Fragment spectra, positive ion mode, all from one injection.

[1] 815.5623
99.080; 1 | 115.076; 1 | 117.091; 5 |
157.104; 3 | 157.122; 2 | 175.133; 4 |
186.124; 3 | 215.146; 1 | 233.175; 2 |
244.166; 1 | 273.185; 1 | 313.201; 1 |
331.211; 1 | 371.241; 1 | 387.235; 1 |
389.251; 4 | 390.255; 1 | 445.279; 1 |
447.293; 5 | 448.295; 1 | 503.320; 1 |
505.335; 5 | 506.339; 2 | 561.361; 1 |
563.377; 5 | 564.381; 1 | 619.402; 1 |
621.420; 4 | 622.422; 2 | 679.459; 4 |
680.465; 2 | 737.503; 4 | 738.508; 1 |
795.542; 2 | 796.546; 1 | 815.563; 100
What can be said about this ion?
Best ion formula, uncertain: C46H81NaO8P+. Another ion of the same compound would help confirm this. RT 592 s.

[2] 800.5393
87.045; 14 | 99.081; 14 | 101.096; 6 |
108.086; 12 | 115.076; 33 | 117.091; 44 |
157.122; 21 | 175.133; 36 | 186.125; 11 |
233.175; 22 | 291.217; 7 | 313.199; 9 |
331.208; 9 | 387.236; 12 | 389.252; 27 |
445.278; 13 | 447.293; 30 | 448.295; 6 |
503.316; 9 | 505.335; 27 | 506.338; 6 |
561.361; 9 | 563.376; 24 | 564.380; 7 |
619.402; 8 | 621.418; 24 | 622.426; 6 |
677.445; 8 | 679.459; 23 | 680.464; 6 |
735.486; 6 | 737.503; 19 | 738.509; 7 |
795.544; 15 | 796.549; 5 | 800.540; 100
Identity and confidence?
By mass alone: 87.045 C4H7O2+. No confident formula. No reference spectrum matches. RT 595 s.

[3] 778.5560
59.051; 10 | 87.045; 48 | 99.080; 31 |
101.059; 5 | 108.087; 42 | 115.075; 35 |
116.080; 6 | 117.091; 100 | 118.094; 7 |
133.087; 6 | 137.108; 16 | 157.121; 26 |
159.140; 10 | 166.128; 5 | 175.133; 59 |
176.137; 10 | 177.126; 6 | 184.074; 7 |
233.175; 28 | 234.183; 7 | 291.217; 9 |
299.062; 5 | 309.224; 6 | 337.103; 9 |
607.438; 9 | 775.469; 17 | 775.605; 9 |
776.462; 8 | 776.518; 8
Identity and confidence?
By mass alone: 159.140 C9H19O2+, 87.045 C4H7O2+, 59.051 C3H7O+. No confident formula. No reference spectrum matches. RT 599 s.

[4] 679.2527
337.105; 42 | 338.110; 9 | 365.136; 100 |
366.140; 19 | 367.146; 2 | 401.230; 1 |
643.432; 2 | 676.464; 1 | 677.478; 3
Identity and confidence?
Formula candidates: C40H39O10+ 0.12. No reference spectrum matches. RT 609 s.

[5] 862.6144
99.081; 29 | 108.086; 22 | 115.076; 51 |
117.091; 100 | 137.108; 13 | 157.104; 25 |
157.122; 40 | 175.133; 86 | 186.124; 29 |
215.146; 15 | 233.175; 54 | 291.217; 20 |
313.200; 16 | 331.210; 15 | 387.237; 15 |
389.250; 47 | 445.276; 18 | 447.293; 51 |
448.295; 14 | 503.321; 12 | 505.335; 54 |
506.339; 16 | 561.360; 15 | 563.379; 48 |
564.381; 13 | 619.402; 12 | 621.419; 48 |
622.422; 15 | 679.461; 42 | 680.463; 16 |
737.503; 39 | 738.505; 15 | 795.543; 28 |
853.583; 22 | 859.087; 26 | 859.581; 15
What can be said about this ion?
By mass alone: 137.108 C8H13N2+. No confident formula. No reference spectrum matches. RT 615 s.

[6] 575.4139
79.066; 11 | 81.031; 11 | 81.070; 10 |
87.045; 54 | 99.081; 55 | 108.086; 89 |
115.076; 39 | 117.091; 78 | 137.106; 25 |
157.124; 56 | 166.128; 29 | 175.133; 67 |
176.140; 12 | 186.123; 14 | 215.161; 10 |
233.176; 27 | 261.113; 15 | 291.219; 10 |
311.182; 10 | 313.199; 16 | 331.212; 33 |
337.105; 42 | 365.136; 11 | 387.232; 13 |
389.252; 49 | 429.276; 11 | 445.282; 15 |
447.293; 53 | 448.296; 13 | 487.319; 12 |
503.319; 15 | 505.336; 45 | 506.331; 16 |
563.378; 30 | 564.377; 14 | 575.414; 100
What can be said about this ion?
By mass alone: 87.045 C4H7O2+. No confident formula. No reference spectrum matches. RT 615 s.

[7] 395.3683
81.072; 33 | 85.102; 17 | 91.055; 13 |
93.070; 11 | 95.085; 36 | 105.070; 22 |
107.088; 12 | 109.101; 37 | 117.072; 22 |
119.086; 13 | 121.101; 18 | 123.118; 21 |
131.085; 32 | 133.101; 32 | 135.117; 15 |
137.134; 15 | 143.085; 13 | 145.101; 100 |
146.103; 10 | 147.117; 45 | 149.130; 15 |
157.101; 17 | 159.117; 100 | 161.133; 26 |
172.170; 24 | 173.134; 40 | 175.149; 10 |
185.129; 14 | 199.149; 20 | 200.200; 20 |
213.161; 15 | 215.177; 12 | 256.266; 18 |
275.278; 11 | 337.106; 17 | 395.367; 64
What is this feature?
Best ion formula, uncertain: C29H47+. Likely class: Steroids and steroid derivatives. (p = 0.88). RT 619 s.
Peak formulas, by exact mass: 85.102 C6H13+; 91.055 C7H7+; 93.070 C7H9+; 95.085 C7H11+; 105.070 C8H9+; 109.101 C8H13+; 117.072 C9H9+; 119.086 C9H11+; 121.101 C9H13+; 123.118 C9H15+; 131.085 C10H11+; 133.101 C10H13+; 135.117 C10H15+; 137.134 C10H17+; 143.085 C11H11+; 145.101 C11H13+; 147.117 C11H15+; 157.101 C12H13+; 159.117 C12H15+; 161.133 C12H17+; 173.134 C13H17+; 175.149 C13H19+; 199.149 C15H19+ (loss of C14H28); 395.367 precursor
Chance of each structure: Ikshusterol, CCC(CCC(C)C1CCC2C3C(O)C=C4CC(O)CCC4(C)C3CCC12C)C(C)C as [M+H-2H2O]+ 0.19; Stigmast-4-ene-3,6-diol, CCC(CCC(C)C1CCC2C3CC(O)C4=CC(O)CCC4(C)C3CCC12C)C(C)C as [M+H-2H2O]+ 0.04; CCC(CCC(C)C1CCC2C3C=CC4=CC=CCC4(C)C3CCC12C)C(C)C as [M+H]+ 0.04; not listed 0.73

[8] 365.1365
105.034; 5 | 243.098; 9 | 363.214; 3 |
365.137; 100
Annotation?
[M+Na]+ of C20H22O5; a weak lead is Di(propylene glycol) dibenzoate, CC(COCC(C)OC(=O)c1ccccc1)OC(=O)c1ccccc1 or something close to it. (p = 0.70). RT 624 s.
Peak formulas, by exact mass: 105.034 C7H5O+; 243.098 C13H16NaO3+ (loss of C7H6O2); 365.137 precursor
Chance of each structure for C20H22O5 [M+Na]+: Di(propylene glycol) dibenzoate, CC(COCC(C)OC(=O)c1ccccc1)OC(=O)c1ccccc1 0.23; [2-(benzoyloxymethyl)-2-(hydroxymethyl)butyl] benzoate, CCC(CO)(COC(=O)c1ccccc1)COC(=O)c1ccccc1 0.11; 3-(3-benzoyloxypropoxy)propyl benzoate, O=C(OCCCOCCCOC(=O)c1ccccc1)c1ccccc1 0.07; 1-(1-benzoyloxypropoxy)propyl benzoate, CCC(OC(=O)c1ccccc1)OC(CC)OC(=O)c1ccccc1 0.05; 2-(2-benzoyloxypropoxy)propyl benzoate, CC(COC(=O)c1ccccc1)OCC(C)OC(=O)c1ccccc1 0.04; not listed 0.50

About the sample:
Species: Homo sapiens
Mass spectrometer: maXis
Preparation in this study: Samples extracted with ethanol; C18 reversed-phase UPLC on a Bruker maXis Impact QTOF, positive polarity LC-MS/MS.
Method: C18 RP-UPLC maXis Impact positive mode
Material: oral cavity swab
Clinical group: healthy late preterm infant
MassIVE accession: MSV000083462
